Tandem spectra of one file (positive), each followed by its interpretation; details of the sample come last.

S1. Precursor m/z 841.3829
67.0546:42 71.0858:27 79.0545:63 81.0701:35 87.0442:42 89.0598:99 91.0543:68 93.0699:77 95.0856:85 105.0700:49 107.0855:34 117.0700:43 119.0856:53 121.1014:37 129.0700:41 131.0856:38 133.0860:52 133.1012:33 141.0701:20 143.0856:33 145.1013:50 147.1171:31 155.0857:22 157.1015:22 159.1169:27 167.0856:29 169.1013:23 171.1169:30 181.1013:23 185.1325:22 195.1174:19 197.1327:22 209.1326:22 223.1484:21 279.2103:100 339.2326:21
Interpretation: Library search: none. No confident formula. Fragments with one fitting formula: 171.1169 C13H15+, 169.1013 C13H13+, 159.1169 C12H15+, 157.1015 C12H13+, 155.0857 C12H11+, 147.1171 C11H15+, 145.1013 C11H13+, 143.0856 C11H11+, 141.0701 C11H9+, 131.0856 C10H11+, 129.0700 C10H9+, 121.1014 C9H13+, 119.0856 C9H11+, 117.0700 C9H9+, 107.0855 C8H11+, 105.0700 C8H9+, 95.0856 C7H11+, 93.0699 C7H9+, 91.0543 C7H7+, 89.0598 C4H9O2+, 87.0442 C4H7O2+, 81.0701 C6H9+, 79.0545 C6H7+, 71.0858 C5H11+, 67.0546 C5H7+. Possible markers: 91.0543 (benzyl or tropylium), 89.0598 (polyethylene glycol unit). Elutes at 6.4 min.

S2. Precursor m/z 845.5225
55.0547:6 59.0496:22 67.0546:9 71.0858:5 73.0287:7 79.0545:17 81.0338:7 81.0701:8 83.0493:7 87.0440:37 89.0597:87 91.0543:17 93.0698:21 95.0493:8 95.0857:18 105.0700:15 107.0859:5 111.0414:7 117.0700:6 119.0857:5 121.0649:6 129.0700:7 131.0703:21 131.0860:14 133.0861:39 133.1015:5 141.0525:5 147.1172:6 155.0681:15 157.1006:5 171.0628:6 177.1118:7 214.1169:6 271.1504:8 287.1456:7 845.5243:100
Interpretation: Ion formula probably C42H78NaO15+. Another ion of the same compound would help confirm this. Estimated probability 0.72. Elutes at 6.3 min.
Peak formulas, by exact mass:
  55.0547 C4H7+
  59.0496 C3H7O+
  67.0546 C5H7+
  71.0858 C5H11+
  73.0287 C3H5O2+
  79.0545 C6H7+
  81.0338 C5H5O+
  81.0701 C6H9+
  83.0493 C5H7O+
  87.0440 C4H7O2+
  89.0597 C4H9O2+
  91.0543 C7H7+
  93.0698 C7H9+
  95.0493 C6H7O+
  95.0857 C7H11+
  105.0700 C8H9+
  107.0859 C8H11+
  111.0414 C4H8NaO2+
  117.0700 C9H9+
  119.0857 C9H11+
  121.0649 C8H9O+
  129.0700 C10H9+
  131.0703 C6H11O3+
  131.0860 C10H11+
  141.0525 C5H10NaO3+
  147.1172 C11H15+
  155.0681 C6H12NaO3+
  157.1006 C12H13+
  171.0628 C6H12NaO4+
  177.1118 C8H17O4+
  271.1504 C12H24NaO5+
  287.1456 C12H24NaO6+
  845.5243 precursor

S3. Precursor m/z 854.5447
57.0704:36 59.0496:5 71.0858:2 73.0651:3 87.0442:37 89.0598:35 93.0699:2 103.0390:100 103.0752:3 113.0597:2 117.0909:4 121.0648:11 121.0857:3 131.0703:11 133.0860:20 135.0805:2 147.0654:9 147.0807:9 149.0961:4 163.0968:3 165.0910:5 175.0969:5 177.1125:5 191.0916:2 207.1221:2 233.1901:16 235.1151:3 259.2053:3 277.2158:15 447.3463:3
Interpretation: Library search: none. No confident formula. Fragments with one fitting formula: 131.0703 C6H11O3+, 121.0648 C8H9O+, 103.0390 C4H7O3+, 89.0598 C4H9O2+, 87.0442 C4H7O2+, 57.0704 C4H9+. Possible markers: 89.0598 (polyethylene glycol unit). Elutes at 6.4 min.

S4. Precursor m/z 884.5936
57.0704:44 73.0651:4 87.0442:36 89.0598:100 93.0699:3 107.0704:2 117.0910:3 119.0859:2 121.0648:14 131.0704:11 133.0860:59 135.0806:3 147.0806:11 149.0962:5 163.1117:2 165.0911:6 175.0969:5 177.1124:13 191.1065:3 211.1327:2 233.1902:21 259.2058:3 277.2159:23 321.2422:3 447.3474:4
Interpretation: Tentatively CC(C)(C)CC(C)(C)c1ccc(OCCOCCOCCOCCOCCOCCOCCOCCOCCOCCOCCOCCOCCOCCOCCO)cc1 (C44H82O16, [M+NH4]+). Estimated probability 0.55. Elutes at 6.3 min.
Ranked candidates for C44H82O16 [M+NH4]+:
  CC(C)(C)CC(C)(C)c1ccc(OCCOCCOCCOCCOCCOCCOCCOCCOCCOCCOCCOCCOCCOCCOCCO)cc1: 0.55
  other: 0.45
Peak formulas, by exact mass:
  57.0704 C4H9+
  73.0651 C4H9O+
  87.0442 C4H7O2+
  89.0598 C4H9O2+
  121.0648 C8H9O+
  131.0704 C6H11O3+
  147.0806 C10H11O+
  149.0962 C10H13O+
  165.0911 C10H13O2+
  175.0969 C8H15O4+
  177.1124 C8H17O4+
  233.1902 C16H25O+
  277.2159 C18H29O2+
  447.3474 C28H47O4+

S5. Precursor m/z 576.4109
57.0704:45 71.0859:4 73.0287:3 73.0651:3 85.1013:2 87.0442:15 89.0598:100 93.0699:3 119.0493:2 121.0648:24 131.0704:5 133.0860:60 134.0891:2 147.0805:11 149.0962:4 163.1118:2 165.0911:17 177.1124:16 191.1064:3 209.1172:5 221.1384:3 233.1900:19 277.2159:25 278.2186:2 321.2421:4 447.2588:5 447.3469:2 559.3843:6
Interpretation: Tentatively Anapoe-X-114, CC(C)(C)CC(C)(C)c1ccc(OCCOCCOCCOCCOCCOCCOCCOCCO)cc1 (C30H54O9, [M+NH4]+). Estimated probability 0.54. Elutes at 6.4 min.
Ranked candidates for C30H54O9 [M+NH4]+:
  Anapoe-X-114, CC(C)(C)CC(C)(C)c1ccc(OCCOCCOCCOCCOCCOCCOCCOCCO)cc1: 0.54
  CCCCCCCCc1ccc(OCCOCCOCCOCCOCCOCCOCCOCCO)cc1: 0.11
  other: 0.35
Peak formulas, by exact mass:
  57.0704 C4H9+
  87.0442 C4H7O2+
  89.0598 C4H9O2+
  121.0648 C8H9O+
  131.0704 C6H11O3+
  147.0805 C10H11O+
  165.0911 C10H13O2+
  177.1124 C8H17O4+
  209.1172 C12H17O3+
  233.1900 C16H25O+
  277.2159 C18H29O2+
  447.2588 C22H39O9+
  559.3843 C30H55O9+ loss of NH3

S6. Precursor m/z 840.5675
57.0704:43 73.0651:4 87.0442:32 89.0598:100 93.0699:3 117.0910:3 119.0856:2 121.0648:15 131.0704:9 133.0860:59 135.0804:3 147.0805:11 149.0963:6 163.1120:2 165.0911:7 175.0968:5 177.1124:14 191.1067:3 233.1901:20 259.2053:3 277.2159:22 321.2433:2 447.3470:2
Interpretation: Likely formula C42H78O15 ([M+NH4]+, ion C42H82NO15+). Estimated probability 0.72. Elutes at 6.3 min.
Ranked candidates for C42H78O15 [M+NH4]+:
  Triton X-100.14, CC(C)(C)CC(C)(C)c1ccc(OCCOCCOCCOCCOCCOCCOCCOCCOCCOCCOCCOCCOCCOCCO)cc1: 0.30
  CCCCCCCCc1ccc(OCCOCCOCCOCCOCCOCCOCCOCCOCCOCCOCCOCCOCCOCCO)cc1: 0.15
  other: 0.55
Peak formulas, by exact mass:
  57.0704 C4H9+
  87.0442 C4H7O2+
  89.0598 C4H9O2+
  121.0648 C8H9O+
  131.0704 C6H11O3+
  147.0805 C10H11O+
  149.0963 C10H13O+
  165.0911 C10H13O2+
  175.0968 C8H15O4+
  177.1124 C8H17O4+
  233.1901 C16H25O+
  277.2159 C18H29O2+

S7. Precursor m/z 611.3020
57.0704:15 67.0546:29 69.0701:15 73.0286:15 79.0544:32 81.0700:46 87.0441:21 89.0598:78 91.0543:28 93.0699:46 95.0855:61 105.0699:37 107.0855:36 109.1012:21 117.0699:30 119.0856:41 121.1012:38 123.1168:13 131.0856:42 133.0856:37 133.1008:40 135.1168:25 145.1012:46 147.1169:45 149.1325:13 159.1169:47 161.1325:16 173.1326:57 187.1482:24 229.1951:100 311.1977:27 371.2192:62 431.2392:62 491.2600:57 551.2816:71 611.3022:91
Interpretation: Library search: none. Candidate ion formulas, none certain: C26H47N2O14+ 0.20. Precursor loses C2H4O2 to 551.2816, C6H12O6 to 431.2392. Fragments with one fitting formula: 173.1326 C13H17+, 161.1325 C12H17+, 159.1169 C12H15+, 149.1325 C11H17+, 147.1169 C11H15+, 145.1012 C11H13+, 135.1168 C10H15+, 131.0856 C10H11+, 123.1168 C9H15+, 121.1012 C9H13+, 119.0856 C9H11+, 117.0699 C9H9+, 109.1012 C8H13+, 107.0855 C8H11+, 105.0699 C8H9+, 95.0855 C7H11+, 93.0699 C7H9+, 91.0543 C7H7+, 89.0598 C4H9O2+, 87.0441 C4H7O2+, 81.0700 C6H9+, 79.0544 C6H7+, 73.0286 C3H5O2+, 69.0701 C5H9+, 67.0546 C5H7+, 57.0704 C4H9+. Possible markers: 91.0543 (benzyl or tropylium), 89.0598 (polyethylene glycol unit). Elutes at 6.3 min.

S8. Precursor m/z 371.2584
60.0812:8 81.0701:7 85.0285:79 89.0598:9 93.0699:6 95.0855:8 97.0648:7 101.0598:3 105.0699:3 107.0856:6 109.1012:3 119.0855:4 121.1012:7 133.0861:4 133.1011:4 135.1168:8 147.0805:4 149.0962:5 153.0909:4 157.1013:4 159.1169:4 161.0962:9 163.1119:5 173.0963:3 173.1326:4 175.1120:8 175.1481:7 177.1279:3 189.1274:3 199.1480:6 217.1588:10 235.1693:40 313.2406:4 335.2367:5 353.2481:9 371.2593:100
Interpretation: Tentatively 3-oxochola-4,6-dien-24-oate, CC(CCC(=O)O)C1CCC2C3C=CC4=CC(=O)CCC4(C)C3CCC12C (C24H34O3, [M+H]+). Class: Steroids and steroid derivatives. Estimated probability 0.57. Elutes at 6.2 min.
Ranked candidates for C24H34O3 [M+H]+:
  3-oxochola-4,6-dien-24-oate, CC(CCC(=O)O)C1CCC2C3C=CC4=CC(=O)CCC4(C)C3CCC12C: 0.57
  CC(CCC(=O)O)C1CCC2C3C=CC4=CCCC(=O)C4(C)C3CCC12C: 0.06
  CC(CC(=O)O)C1CCC2C3C=CC4=CC(=O)CC(C)C4(C)C3CCC12C: 0.04
  other: 0.33
Peak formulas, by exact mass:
  81.0701 C6H9+
  85.0285 C4H5O2+
  93.0699 C7H9+
  95.0855 C7H11+
  97.0648 C6H9O+
  107.0856 C8H11+
  109.1012 C8H13+
  119.0855 C9H11+
  121.1012 C9H13+
  135.1168 C10H15+
  147.0805 C10H11O+
  149.0962 C10H13O+
  153.0909 C9H13O2+
  157.1013 C12H13+
  159.1169 C12H15+
  161.0962 C11H13O+
  163.1119 C11H15O+
  173.1326 C13H17+
  175.1120 C12H15O+
  175.1481 C13H19+
  199.1480 C15H19+
  217.1588 C15H21O+
  235.1693 C15H23O2+
  335.2367 C24H31O+ loss of 2 H2O
  353.2481 C24H33O2+ loss of H2O
  371.2593 precursor

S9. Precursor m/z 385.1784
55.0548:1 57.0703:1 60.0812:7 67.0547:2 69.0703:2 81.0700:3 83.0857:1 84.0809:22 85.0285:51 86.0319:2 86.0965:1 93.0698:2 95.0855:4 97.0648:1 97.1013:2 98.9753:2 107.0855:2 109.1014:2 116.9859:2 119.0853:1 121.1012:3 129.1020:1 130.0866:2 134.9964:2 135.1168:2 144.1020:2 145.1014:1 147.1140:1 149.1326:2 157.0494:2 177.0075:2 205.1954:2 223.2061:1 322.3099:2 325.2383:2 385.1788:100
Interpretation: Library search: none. Candidate ion formulas, none certain: C18H29N2O5S+ 0.13. Fragments with one fitting formula: 121.1012 C9H13+, 95.0855 C7H11+, 85.0285 C4H5O2+, 84.0809 C5H10N+, 81.0700 C6H9+, 60.0812 C3H10N+. Possible markers: 85.0285 (the acylcarnitine marker), 84.0809 (lysine or pipecolate immonium). Elutes at 6.3 min.

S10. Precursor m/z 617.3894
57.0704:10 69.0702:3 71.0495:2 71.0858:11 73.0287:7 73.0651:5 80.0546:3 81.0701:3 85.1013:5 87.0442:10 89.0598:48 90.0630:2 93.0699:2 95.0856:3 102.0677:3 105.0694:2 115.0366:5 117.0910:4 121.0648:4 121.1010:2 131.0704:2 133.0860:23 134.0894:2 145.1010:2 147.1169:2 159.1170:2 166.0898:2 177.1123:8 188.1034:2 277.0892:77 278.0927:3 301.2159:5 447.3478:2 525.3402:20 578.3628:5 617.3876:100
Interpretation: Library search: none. No confident formula. Fragments with one fitting formula: 121.0648 C8H9O+, 89.0598 C4H9O2+, 87.0442 C4H7O2+, 85.1013 C6H13+, 73.0651 C4H9O+, 73.0287 C3H5O2+, 71.0858 C5H11+, 57.0704 C4H9+. Possible markers: 89.0598 (polyethylene glycol unit). Elutes at 6.3 min.

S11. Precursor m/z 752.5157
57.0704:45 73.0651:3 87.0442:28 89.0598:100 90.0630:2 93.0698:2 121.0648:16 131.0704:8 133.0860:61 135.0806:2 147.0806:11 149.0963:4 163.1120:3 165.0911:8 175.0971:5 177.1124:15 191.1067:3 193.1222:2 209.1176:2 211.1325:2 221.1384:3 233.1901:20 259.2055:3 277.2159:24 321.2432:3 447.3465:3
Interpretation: [M+NH4]+ of C38H70O13, probably CC(C)(C)CC(C)(C)c1ccc(OCCOCCOCCOCCOCCOCCOCCOCCOCCOCCOCCOCCO)cc1. Class: Benzene and substituted derivatives. Estimated probability 0.75. Elutes at 6.3 min.
Ranked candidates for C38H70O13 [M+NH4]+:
  CC(C)(C)CC(C)(C)c1ccc(OCCOCCOCCOCCOCCOCCOCCOCCOCCOCCOCCOCCO)cc1: 0.75
  CCCCCCCCc1ccc(OCCOCCOCCOCCOCCOCCOCCOCCOCCOCCOCCOCCO)cc1: 0.04
  other: 0.21
Peak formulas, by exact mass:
  57.0704 C4H9+ from *C(C)(C)C
  87.0442 C4H7O2+
  89.0598 C4H9O2+ from *CCOCCO
  121.0648 C8H9O+
  131.0704 C6H11O3+
  147.0806 C10H11O+
  149.0963 C10H13O+
  165.0911 C10H13O2+
  175.0971 C8H15O4+
  177.1124 C8H17O4+ from *CCOCCOCCOCCO
  233.1901 C16H25O+ from *CCOc1ccc(C(C)(C)CC(C)(C)C)cc1
  277.2159 C18H29O2+ from *CCOCCOc1ccc(C(C)(C)CC(C)(C)C)cc1

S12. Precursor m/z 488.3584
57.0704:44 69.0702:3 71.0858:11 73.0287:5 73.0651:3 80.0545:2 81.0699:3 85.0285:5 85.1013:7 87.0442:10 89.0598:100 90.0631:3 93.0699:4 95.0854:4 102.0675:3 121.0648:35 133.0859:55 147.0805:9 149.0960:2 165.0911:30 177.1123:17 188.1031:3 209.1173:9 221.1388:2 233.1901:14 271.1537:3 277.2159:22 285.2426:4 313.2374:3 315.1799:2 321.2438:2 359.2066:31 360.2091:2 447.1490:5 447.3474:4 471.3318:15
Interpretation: [M+NH4]+ of C26H46O7, probably CC(C)(C)CC(C)(C)c1ccc(OCCOCCOCCOCCOCCOCCO)cc1. Estimated probability 0.77. Elutes at 6.4 min.
Ranked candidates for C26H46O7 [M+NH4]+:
  CC(C)(C)CC(C)(C)c1ccc(OCCOCCOCCOCCOCCOCCO)cc1: 0.77
  other: 0.23
Peak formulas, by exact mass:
  57.0704 C4H9+ from *C(C)(C)C
  71.0858 C5H11+ from *CC(C)(C)C
  73.0287 C3H5O2+
  85.0285 C4H5O2+
  85.1013 C6H13+
  87.0442 C4H7O2+
  93.0699 C7H9+
  121.0648 C8H9O+
  147.0805 C10H11O+
  165.0911 C10H13O2+
  209.1173 C12H17O3+
  233.1901 C16H25O+ from *CCOc1ccc(C(C)(C)CC(C)(C)C)cc1
  285.2426 C17H33O3+
  359.2066 C18H31O7+ from *c1ccc(OCCOCCOCCOCCOCCOCCO)cc1
  471.3318 C26H47O7+ loss of NH3

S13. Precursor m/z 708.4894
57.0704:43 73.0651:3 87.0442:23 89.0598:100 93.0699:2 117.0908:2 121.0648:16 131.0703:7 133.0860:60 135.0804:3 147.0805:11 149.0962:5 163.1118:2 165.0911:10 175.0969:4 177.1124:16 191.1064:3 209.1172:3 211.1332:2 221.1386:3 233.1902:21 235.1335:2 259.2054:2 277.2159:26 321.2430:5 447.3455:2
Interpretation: [M+NH4]+ of C36H66O12, probably Octoxynol-11, CC(C)(C)CC(C)(C)c1ccc(OCCOCCOCCOCCOCCOCCOCCOCCOCCOCCOCCO)cc1. Class: Benzene and substituted derivatives. Estimated probability 0.75. Elutes at 6.3 min.
Ranked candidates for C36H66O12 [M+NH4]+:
  Octoxynol-11, CC(C)(C)CC(C)(C)c1ccc(OCCOCCOCCOCCOCCOCCOCCOCCOCCOCCOCCO)cc1: 0.75
  CCCCCCCCc1ccc(OCCOCCOCCOCCOCCOCCOCCOCCOCCOCCOCCO)cc1: 0.03
  other: 0.22
Peak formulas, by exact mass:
  57.0704 C4H9+ from *C(C)(C)C
  87.0442 C4H7O2+
  89.0598 C4H9O2+ from *CCOCCO
  121.0648 C8H9O+
  131.0703 C6H11O3+
  147.0805 C10H11O+
  149.0962 C10H13O+
  165.0911 C10H13O2+
  175.0969 C8H15O4+
  177.1124 C8H17O4+ from *CCOCCOCCOCCO
  233.1902 C16H25O+ from *CCOc1ccc(C(C)(C)CC(C)(C)C)cc1
  277.2159 C18H29O2+ from *CCOCCOc1ccc(C(C)(C)CC(C)(C)C)cc1
  321.2430 C20H33O3+ from *CCOCCOCCOc1ccc(C(C)(C)CC(C)(C)C)cc1

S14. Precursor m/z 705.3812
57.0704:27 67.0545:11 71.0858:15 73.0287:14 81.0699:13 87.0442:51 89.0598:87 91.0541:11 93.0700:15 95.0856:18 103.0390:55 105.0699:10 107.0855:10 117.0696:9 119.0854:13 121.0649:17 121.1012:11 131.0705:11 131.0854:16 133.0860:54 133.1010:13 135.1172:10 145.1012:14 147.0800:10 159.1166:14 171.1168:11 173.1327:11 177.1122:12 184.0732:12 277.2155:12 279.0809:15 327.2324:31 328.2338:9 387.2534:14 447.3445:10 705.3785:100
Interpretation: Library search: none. Candidate ion formulas, none certain: C31H62O15P+ 0.22; C33H57N2O14+ 0.12; C38H57O12+ 0.11. Fragments with one fitting formula: 173.1327 C13H17+, 171.1168 C13H15+, 159.1166 C12H15+, 145.1012 C11H13+, 135.1172 C10H15+, 131.0854 C10H11+, 131.0705 C6H11O3+, 121.1012 C9H13+, 121.0649 C8H9O+, 119.0854 C9H11+, 117.0696 C9H9+, 107.0855 C8H11+, 105.0699 C8H9+, 103.0390 C4H7O3+, 95.0856 C7H11+, 93.0700 C7H9+, 91.0541 C7H7+, 89.0598 C4H9O2+, 87.0442 C4H7O2+, 81.0699 C6H9+, 73.0287 C3H5O2+, 71.0858 C5H11+, 67.0545 C5H7+, 57.0704 C4H9+. Possible markers: 89.0598 (polyethylene glycol unit). Elutes at 6.4 min.

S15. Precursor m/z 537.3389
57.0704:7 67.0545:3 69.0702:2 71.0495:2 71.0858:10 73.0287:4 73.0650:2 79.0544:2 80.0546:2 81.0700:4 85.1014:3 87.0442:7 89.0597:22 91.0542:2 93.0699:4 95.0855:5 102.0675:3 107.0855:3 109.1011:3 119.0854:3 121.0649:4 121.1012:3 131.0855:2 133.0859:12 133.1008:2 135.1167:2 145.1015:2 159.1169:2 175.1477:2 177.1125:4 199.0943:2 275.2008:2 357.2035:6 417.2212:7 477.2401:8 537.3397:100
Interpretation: Tentatively CC(C)(C)CC(C)(C)c1ccc(OCCOCCOCCOCCOCCOCCOCCO)cc1 (C28H50O8, [M+Na]+). Another ion of the same compound would help confirm this. Estimated probability 0.56. Elutes at 6.4 min.
Peak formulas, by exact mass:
  57.0704 C4H9+
  67.0545 C5H7+
  69.0702 C5H9+
  71.0495 C4H7O+
  71.0858 C5H11+
  73.0287 C3H5O2+
  73.0650 C4H9O+
  79.0544 C6H7+
  81.0700 C6H9+
  85.1014 C6H13+
  87.0442 C4H7O2+
  91.0542 C7H7+
  93.0699 C7H9+
  95.0855 C7H11+
  107.0855 C8H11+
  109.1011 C8H13+
  119.0854 C9H11+
  121.0649 C8H9O+
  121.1012 C9H13+
  131.0855 C10H11+
  135.1167 C10H15+
  145.1015 C11H13+
  159.1169 C12H15+
  175.1477 C13H19+
  199.0943 C8H16NaO4+
  275.2008 C18H27O2+
  537.3397 precursor

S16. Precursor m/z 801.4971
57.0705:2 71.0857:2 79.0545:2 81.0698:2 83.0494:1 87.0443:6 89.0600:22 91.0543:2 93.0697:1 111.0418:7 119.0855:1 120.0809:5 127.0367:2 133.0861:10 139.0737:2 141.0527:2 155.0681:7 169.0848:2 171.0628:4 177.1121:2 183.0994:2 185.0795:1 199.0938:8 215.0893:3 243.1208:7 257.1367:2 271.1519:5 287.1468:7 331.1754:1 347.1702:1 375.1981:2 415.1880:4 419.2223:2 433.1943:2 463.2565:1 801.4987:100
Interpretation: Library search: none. No confident formula. Fragments with one fitting formula: 120.0809 C8H10N+, 119.0855 C9H11+, 93.0697 C7H9+, 91.0543 C7H7+, 89.0600 C4H9O2+, 87.0443 C4H7O2+, 83.0494 C5H7O+, 81.0698 C6H9+, 79.0545 C6H7+, 71.0857 C5H11+, 57.0705 C4H9+. Possible markers: 120.0809 (phenylalanine immonium), 89.0600 (polyethylene glycol unit). Elutes at 6.3 min.

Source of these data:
Organism or sample type: Homo sapiens
Mass spectrometer: Q Exactive
Study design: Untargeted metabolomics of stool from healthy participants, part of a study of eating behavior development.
Clinical group: healthy
Method: C18 RP-UHPLC, Q Exactive, positive mode
Extract: ethanol-water (9:1)
Material: stool
Data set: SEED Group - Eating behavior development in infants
